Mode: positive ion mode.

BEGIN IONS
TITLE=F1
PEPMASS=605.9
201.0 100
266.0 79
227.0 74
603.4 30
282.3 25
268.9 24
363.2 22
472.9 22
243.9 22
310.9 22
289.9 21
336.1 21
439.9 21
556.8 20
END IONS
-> Reads as inorganic or metal-containing ion. Estimated probability 0.65. Retention time: 696 s.

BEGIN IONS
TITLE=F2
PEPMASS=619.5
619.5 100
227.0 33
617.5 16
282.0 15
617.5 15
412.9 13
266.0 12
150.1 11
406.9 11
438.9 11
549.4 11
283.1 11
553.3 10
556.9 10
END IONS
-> Reads as inorganic or metal-containing ion. Estimated probability 0.65. Retention time: 700 s.

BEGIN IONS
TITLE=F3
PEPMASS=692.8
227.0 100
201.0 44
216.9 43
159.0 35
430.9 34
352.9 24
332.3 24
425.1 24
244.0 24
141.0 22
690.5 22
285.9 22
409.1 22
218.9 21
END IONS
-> Reads as inorganic or metal-containing ion. Estimated probability 0.65. Retention time: 713 s.

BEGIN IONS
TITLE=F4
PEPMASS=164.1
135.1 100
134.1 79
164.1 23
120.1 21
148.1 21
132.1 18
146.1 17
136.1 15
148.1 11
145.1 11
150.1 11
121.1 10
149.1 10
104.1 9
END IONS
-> Ion formula probably C11H18N+. Estimated probability 0.57. Retention time: 719 s.

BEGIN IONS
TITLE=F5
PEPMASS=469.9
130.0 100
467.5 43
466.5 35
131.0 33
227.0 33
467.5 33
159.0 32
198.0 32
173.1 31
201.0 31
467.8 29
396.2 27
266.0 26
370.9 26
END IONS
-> Reads as inorganic or metal-containing ion. Estimated probability 0.65. Retention time: 758 s.

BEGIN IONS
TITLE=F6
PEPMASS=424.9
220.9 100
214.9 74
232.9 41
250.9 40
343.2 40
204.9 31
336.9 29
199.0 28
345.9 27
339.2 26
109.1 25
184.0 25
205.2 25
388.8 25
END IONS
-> Reads as inorganic or metal-containing ion. Estimated probability 0.65. Retention time: 794 s.

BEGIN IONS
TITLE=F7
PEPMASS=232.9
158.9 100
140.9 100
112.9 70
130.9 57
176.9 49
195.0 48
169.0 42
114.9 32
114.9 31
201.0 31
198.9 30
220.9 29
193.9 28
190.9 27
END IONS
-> Reads as inorganic or metal-containing ion. Estimated probability 0.65. Retention time: 798 s.

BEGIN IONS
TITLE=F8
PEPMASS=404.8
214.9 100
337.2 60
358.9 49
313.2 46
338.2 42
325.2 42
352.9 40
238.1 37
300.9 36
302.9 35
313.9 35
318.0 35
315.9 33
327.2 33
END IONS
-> Reads as inorganic or metal-containing ion. Estimated probability 0.65. Retention time: 801 s.

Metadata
Organism: Homo sapiens
MS platform: maXis
Sample: extract: ethyl acetate then methanol; clinical group: cystic fibrosis; material: sputum; method: maXis qTOF, positive mode
Data set: 4y longitudinal
